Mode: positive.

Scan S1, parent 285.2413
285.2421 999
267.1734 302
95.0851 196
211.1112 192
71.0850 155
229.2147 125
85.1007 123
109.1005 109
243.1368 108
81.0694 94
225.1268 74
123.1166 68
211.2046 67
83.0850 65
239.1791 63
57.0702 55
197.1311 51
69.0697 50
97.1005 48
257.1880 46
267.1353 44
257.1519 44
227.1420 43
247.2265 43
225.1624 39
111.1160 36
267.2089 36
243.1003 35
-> Ion formula C17H33O3+; adduct and structure open. Retention time: 9.1 min.
Assigned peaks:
m/z 57.0702 C4H9+
m/z 69.0697 C5H9+
m/z 71.0850 C5H11+
m/z 81.0694 C6H9+
m/z 83.0850 C6H11+
m/z 85.1007 C6H13+
m/z 95.0851 C7H11+
m/z 97.1005 C7H13+
m/z 109.1005 C8H13+
m/z 111.1160 C8H15+
m/z 123.1166 C9H15+
m/z 211.2046 C14H27O+
m/z 229.2147 C14H29O2+
m/z 247.2265 C14H31O3+
m/z 285.2421 precursor

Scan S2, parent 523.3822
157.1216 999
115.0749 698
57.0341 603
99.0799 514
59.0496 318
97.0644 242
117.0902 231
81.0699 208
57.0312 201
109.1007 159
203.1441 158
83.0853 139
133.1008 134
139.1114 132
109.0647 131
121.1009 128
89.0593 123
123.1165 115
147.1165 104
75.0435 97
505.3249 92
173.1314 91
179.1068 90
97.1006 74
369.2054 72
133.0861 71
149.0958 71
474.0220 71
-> Likely formula C27H54O9 ([M+H]+, ion C27H55O9+). Likely class: Organooxygen compounds. A better scan would help confirm this. Retention time: 9.2 min.
Ranked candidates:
PPG (9), CC(O)COC(C)COC(C)COC(C)COC(C)COC(C)COC(C)COC(C)COC(C)CO as [M+H-H2O]+: 0.13
C=CCOCC(C)OCC(C)OCC(C)OCC(C)OCC(C)OCC(C)OCC(C)OCC(C)O as [M+H]+ (in silico): 0.11
C=CCOC(C)COC(C)COC(C)COC(C)COC(C)COC(C)COC(C)COC(C)CO as [M+H]+ (in silico): 0.03
something else: 0.73
Assigned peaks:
m/z 57.0341 C3H5O+
m/z 59.0496 C3H7O+
m/z 75.0435 C3H7O2+
m/z 81.0699 C6H9+
m/z 83.0853 C6H11+
m/z 89.0593 C4H9O2+
m/z 97.0644 C6H9O+
m/z 97.1006 C7H13+
m/z 99.0799 C6H11O+
m/z 109.0647 C7H9O+
m/z 109.1007 C8H13+
m/z 115.0749 C6H11O2+
m/z 117.0902 C6H13O2+
m/z 121.1009 C9H13+
m/z 123.1165 C9H15+
m/z 133.0861 C6H13O3+
m/z 133.1008 C10H13+
m/z 139.1114 C9H15O+
m/z 147.1165 C11H15+
m/z 149.0958 C10H13O+
m/z 157.1216 C9H17O2+
m/z 173.1314 C13H17+
m/z 179.1068 C11H15O2+

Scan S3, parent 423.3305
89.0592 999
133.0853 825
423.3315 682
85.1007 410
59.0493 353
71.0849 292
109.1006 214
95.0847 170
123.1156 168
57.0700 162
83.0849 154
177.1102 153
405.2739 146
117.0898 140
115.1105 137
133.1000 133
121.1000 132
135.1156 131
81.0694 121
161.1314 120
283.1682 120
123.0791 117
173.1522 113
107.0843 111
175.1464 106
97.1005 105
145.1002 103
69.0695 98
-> Likely formula C22H46O7 ([M+H]+, ion C22H47O7+). Retention time: 9.2 min.
Ranked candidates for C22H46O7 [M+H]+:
CCCCCCCCCCOCCOCCOCCOCCOCCOCCO: 0.29
CCCCCCOCCOCCOCCOCCOCCOCCOCCCC: 0.06
something else: 0.65
Assigned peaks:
m/z 57.0700 C4H9+
m/z 59.0493 C3H7O+
m/z 69.0695 C5H9+
m/z 71.0849 C5H11+
m/z 81.0694 C6H9+
m/z 83.0849 C6H11+
m/z 85.1007 C6H13+
m/z 89.0592 C4H9O2+
m/z 95.0847 C7H11+
m/z 97.1005 C7H13+
m/z 107.0843 C8H11+
m/z 109.1006 C8H13+
m/z 115.1105 C7H15O+
m/z 117.0898 C6H13O2+
m/z 121.1000 C9H13+
m/z 123.0791 C8H11O+
m/z 123.1156 C9H15+
m/z 133.0853 C6H13O3+
m/z 133.1000 C10H13+
m/z 135.1156 C10H15+
m/z 145.1002 C11H13+
m/z 161.1314 C12H17+
m/z 173.1522 C10H21O2+
m/z 175.1464 C13H19+
m/z 423.3315 precursor

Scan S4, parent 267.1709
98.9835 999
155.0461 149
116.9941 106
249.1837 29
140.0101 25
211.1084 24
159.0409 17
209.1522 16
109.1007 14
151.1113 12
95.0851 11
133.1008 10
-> Likely Tributyl phosphate, CCCCOP(=O)(OCCCC)OCCCC (C12H27O4P, [M+H]+). Retention time: 9.3 min.
Ranked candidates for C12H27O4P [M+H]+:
Tributyl phosphate, CCCCOP(=O)(OCCCC)OCCCC: 0.83
something else: 0.17
Assigned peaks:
m/z 98.9835 H4O4P+
m/z 155.0461 C4H12O4P+

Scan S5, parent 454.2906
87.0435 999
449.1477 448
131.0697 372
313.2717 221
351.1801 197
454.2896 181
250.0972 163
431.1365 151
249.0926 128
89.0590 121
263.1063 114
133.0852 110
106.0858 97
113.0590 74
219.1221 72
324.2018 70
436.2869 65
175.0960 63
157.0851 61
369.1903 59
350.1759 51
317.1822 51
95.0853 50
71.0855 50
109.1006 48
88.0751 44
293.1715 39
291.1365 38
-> Ion formula C21H45NO7P+; adduct and structure open. A better scan would help confirm this. Retention time: 9.3 min.
Assigned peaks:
m/z 71.0855 C5H11+
m/z 87.0435 C4H7O2+
m/z 88.0751 C4H10NO+
m/z 89.0590 C4H9O2+
m/z 95.0853 C7H11+
m/z 106.0858 C4H12NO2+
m/z 109.1006 C8H13+
m/z 113.0590 C6H9O2+
m/z 131.0697 C6H11O3+
m/z 133.0852 C6H13O3+
m/z 157.0851 C8H13O3+
m/z 175.0960 C8H15O4+
m/z 313.2717 C19H37O3+
m/z 454.2896 precursor

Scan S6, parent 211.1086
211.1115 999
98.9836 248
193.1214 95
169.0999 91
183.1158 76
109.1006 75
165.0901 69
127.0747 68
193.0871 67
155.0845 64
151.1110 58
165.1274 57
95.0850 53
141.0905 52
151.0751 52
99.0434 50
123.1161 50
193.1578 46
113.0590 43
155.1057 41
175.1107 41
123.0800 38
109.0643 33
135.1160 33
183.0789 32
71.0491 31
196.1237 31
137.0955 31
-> Best ion formula, uncertain: C8H20O4P+. The call may need more than this one scan. Retention time: 9.3 min.

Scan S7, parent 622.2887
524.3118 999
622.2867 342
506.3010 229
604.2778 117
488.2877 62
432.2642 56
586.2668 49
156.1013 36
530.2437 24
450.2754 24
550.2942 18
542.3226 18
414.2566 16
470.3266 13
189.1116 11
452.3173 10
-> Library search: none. No formula scored well. Neutral losses: H2O to 604.2778, H3PO4 to 524.3118. Retention time: 9.3 min.

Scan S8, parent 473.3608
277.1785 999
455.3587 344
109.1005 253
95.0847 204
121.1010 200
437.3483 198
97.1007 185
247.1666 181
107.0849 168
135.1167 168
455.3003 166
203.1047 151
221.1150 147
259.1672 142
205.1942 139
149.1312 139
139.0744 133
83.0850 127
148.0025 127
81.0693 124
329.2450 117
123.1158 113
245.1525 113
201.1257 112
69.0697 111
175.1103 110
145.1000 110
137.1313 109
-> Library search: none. No formula scored well. Small ions: 135.1167 C10H15+, 121.1010 C9H13+, 109.1005 C8H13+, 107.0849 C8H11+, 97.1007 C7H13+, 95.0847 C7H11+, 83.0850 C6H11+, 81.0693 C6H9+, 69.0697 C5H9+. Retention time: 9.3 min.

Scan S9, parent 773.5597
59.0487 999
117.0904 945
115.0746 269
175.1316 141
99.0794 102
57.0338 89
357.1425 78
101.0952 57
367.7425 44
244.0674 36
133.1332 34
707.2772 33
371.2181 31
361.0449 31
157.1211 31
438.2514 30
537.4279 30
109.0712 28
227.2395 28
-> Likely CC(O)COC(C)COC(C)COC(C)COC(C)COC(C)COC(C)COC(C)COC(C)COC(C)COC(C)COC(C)COC(C)CO (C39H80O14, [M+H]+). Retention time: 9.4 min.
Ranked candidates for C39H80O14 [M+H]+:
CC(O)COC(C)COC(C)COC(C)COC(C)COC(C)COC(C)COC(C)COC(C)COC(C)COC(C)COC(C)COC(C)CO: 0.74
something else: 0.26
Assigned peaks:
m/z 57.0338 C3H5O+
m/z 59.0487 C3H7O+
m/z 99.0794 C6H11O+
m/z 101.0952 C6H13O+
m/z 115.0746 C6H11O2+
m/z 117.0904 C6H13O2+
m/z 175.1316 C9H19O3+

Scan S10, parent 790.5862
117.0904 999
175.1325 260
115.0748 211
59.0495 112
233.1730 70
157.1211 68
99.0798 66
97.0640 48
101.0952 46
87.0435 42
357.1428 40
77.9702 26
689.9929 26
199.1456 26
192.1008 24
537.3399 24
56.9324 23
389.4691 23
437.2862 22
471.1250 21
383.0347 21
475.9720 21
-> Likely CC(O)COC(C)COC(C)COC(C)COC(C)COC(C)COC(C)COC(C)COC(C)COC(C)COC(C)COC(C)COC(C)CO (C39H80O14, [M+NH4]+). Retention time: 9.4 min.
Ranked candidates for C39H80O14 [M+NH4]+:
CC(O)COC(C)COC(C)COC(C)COC(C)COC(C)COC(C)COC(C)COC(C)COC(C)COC(C)COC(C)COC(C)CO: 0.74
something else: 0.26
Assigned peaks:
m/z 59.0495 C3H7O+
m/z 87.0435 C4H7O2+
m/z 97.0640 C6H9O+
m/z 99.0798 C6H11O+
m/z 101.0952 C6H13O+
m/z 115.0748 C6H11O2+
m/z 117.0904 C6H13O2+
m/z 157.1211 C9H17O2+
m/z 175.1325 C9H19O3+
m/z 233.1730 C12H25O4+

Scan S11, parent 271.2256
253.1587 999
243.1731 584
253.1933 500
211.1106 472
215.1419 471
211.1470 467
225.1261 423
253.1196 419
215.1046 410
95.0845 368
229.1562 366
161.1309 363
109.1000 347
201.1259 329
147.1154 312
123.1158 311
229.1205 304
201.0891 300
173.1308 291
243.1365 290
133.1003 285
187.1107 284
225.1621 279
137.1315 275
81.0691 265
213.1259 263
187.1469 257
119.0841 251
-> Best ion formula, uncertain: C16H31O3+. A better scan would help confirm this. Retention time: 9.4 min.

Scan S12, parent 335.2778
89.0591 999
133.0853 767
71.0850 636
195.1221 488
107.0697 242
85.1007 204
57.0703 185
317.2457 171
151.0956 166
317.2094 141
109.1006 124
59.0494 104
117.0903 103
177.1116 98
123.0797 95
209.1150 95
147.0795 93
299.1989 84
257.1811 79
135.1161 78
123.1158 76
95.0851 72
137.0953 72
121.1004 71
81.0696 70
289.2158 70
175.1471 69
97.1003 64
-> Tentatively 2-[2-[2-(2-decoxyethoxy)ethoxy]ethoxy]ethanol, CCCCCCCCCCOCCOCCOCCOCCO or a related isomer (C18H38O5, [M+H]+). Likely class: Organooxygen compounds. Retention time: 9.4 min.
Ranked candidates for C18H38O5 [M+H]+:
2-[2-[2-(2-decoxyethoxy)ethoxy]ethoxy]ethanol, CCCCCCCCCCOCCOCCOCCOCCO: 0.63
something else: 0.37
Assigned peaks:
m/z 57.0703 C4H9+
m/z 59.0494 C3H7O+
m/z 71.0850 C5H11+
m/z 81.0696 C6H9+
m/z 85.1007 C6H13+
m/z 95.0851 C7H11+
m/z 97.1003 C7H13+
m/z 107.0697 C4H11O3+
m/z 109.1006 C8H13+
m/z 117.0903 C6H13O2+
m/z 121.1004 C9H13+
m/z 123.0797 C8H11O+
m/z 123.1158 C9H15+
m/z 135.1161 C10H15+
m/z 137.0953 C9H13O+
m/z 151.0956 C6H15O4+
m/z 175.1471 C13H19+
m/z 195.1221 C8H19O5+

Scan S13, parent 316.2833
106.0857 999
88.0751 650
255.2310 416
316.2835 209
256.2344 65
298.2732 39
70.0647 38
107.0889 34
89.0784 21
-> [M+H]+ of C18H37NO3; probably N,N-bis(2-hydroxyethyl)tetradecanamide, CCCCCCCCCCCCCC(=O)N(CCO)CCO or a near isomer. Retention time: 9.4 min.
Ranked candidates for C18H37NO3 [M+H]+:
N,N-bis(2-hydroxyethyl)tetradecanamide, CCCCCCCCCCCCCC(=O)N(CCO)CCO: 0.73
something else: 0.27
Assigned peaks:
m/z 88.0751 C4H10NO+
m/z 106.0857 C4H12NO2+
m/z 255.2310 C16H31O2+
m/z 316.2835 precursor

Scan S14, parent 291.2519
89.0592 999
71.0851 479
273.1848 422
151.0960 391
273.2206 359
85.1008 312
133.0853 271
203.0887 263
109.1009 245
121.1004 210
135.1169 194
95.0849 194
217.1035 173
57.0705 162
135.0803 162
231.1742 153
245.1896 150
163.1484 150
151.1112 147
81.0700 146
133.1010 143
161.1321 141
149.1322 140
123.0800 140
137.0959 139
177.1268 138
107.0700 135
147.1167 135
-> Likely formula C16H34O4 ([M+H]+, ion C16H35O4+). Retention time: 9.4 min.
Ranked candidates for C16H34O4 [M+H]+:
2-[2-(2-decoxyethoxy)ethoxy]ethanol, CCCCCCCCCCOCCOCCOCCO: 0.30
2-[2-[2-(7-methylnonoxy)ethoxy]ethoxy]ethanol, CCC(C)CCCCCCOCCOCCOCCO: 0.06
2-[2-[2-(3-methylnonoxy)ethoxy]ethoxy]ethanol, CCCCCCC(C)CCOCCOCCOCCO: 0.05
2-[2-[2-(4-methylnonoxy)ethoxy]ethoxy]ethanol, CCCCCC(C)CCCOCCOCCOCCO: 0.04
2-[2-[2-(2-methylnonoxy)ethoxy]ethoxy]ethanol, CCCCCCCC(C)COCCOCCOCCO: 0.04
something else: 0.51
Assigned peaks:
m/z 57.0705 C4H9+
m/z 71.0851 C5H11+
m/z 81.0700 C6H9+
m/z 85.1008 C6H13+
m/z 95.0849 C7H11+
m/z 107.0700 C4H11O3+
m/z 109.1009 C8H13+
m/z 121.1004 C9H13+
m/z 123.0800 C8H11O+
m/z 133.1010 C10H13+
m/z 135.1169 C10H15+
m/z 137.0959 C9H13O+
m/z 147.1167 C11H15+
m/z 149.1322 C11H17+
m/z 151.0960 C6H15O4+
m/z 151.1112 C10H15O+

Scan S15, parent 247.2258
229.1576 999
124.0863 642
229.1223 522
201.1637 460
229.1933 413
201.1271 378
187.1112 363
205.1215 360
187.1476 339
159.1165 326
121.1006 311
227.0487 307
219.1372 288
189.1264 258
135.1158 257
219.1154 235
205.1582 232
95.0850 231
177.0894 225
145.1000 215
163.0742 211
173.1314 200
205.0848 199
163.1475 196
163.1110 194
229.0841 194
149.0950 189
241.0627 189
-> Best ion formula, uncertain: C14H31O3+. The call may need more than this one scan. Retention time: 9.5 min.

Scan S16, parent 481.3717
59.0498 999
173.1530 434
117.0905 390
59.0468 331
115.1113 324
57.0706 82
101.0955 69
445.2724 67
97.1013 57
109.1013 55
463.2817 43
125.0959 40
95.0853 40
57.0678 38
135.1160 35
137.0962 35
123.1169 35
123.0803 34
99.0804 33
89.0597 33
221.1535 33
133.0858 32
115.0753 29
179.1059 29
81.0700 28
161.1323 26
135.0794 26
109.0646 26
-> Likely formula C25H52O8 ([M+H]+, ion C25H53O8+). Retention time: 9.5 min.
Assigned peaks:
m/z 57.0706 C4H9+
m/z 59.0498 C3H7O+
m/z 97.1013 C7H13+
m/z 101.0955 C6H13O+
m/z 109.1013 C8H13+
m/z 115.1113 C7H15O+
m/z 117.0905 C6H13O2+
m/z 125.0959 C8H13O+
m/z 173.1530 C10H21O2+

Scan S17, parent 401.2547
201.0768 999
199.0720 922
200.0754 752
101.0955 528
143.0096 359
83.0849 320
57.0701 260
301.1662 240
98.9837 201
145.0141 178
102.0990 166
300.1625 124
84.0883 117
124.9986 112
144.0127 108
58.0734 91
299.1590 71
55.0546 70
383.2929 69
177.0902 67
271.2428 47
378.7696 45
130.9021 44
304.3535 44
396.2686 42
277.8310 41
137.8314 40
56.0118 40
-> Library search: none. No formula scored well. Small ions: 101.0955 C6H13O+, 83.0849 C6H11+. Retention time: 9.6 min.

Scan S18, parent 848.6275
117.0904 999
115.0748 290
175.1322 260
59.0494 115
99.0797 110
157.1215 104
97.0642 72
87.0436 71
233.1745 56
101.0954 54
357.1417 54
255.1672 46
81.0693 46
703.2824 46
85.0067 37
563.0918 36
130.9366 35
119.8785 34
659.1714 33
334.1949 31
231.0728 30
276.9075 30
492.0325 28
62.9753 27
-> Likely CC(O)COC(C)COC(C)COC(C)COC(C)COC(C)COC(C)COC(C)COC(C)COC(C)COC(C)COC(C)COC(C)COC(C)CO (C42H86O15, [M+NH4]+). Retention time: 9.6 min.
Ranked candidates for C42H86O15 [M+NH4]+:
CC(O)COC(C)COC(C)COC(C)COC(C)COC(C)COC(C)COC(C)COC(C)COC(C)COC(C)COC(C)COC(C)COC(C)CO: 0.76
something else: 0.24
Assigned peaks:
m/z 59.0494 C3H7O+
m/z 81.0693 C6H9+
m/z 87.0436 C4H7O2+
m/z 97.0642 C6H9O+
m/z 99.0797 C6H11O+
m/z 101.0954 C6H13O+
m/z 115.0748 C6H11O2+
m/z 117.0904 C6H13O2+
m/z 157.1215 C9H17O2+
m/z 175.1322 C9H19O3+
m/z 233.1745 C12H25O4+

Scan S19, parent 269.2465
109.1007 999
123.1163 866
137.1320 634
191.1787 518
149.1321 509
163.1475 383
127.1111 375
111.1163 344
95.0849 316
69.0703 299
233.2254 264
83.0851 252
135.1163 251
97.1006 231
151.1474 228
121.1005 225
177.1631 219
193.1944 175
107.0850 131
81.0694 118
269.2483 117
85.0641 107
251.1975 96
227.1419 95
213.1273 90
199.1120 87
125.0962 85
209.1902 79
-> Likely formula C17H32O2 ([M+H]+, ion C17H33O2+). Retention time: 9.7 min.
Ranked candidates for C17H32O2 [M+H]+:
CC(O)CC1C(C)(O)CCC2C(C)(C)CCCC21C: 0.12
CC1CC(C)(C)C2CCC(C)(O)C(CCO)C2(C)C1: 0.03
something else: 0.85
Assigned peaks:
m/z 69.0703 C5H9+
m/z 81.0694 C6H9+
m/z 83.0851 C6H11+
m/z 85.0641 C5H9O+
m/z 95.0849 C7H11+
m/z 97.1006 C7H13+
m/z 107.0850 C8H11+
m/z 109.1007 C8H13+
m/z 111.1163 C8H15+
m/z 121.1005 C9H13+
m/z 123.1163 C9H15+
m/z 125.0962 C8H13O+
m/z 127.1111 C8H15O+
m/z 135.1163 C10H15+
m/z 137.1320 C10H17+
m/z 151.1474 C11H19+
m/z 191.1787 C14H23+
m/z 193.1944 C14H25+
m/z 233.2254 C17H29+
m/z 269.2483 precursor

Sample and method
Source given for the study: environmental samples
MS platform: LTQ Orbitrap Elite
Sample metadata: material: sea spray aerosol on filter
Title: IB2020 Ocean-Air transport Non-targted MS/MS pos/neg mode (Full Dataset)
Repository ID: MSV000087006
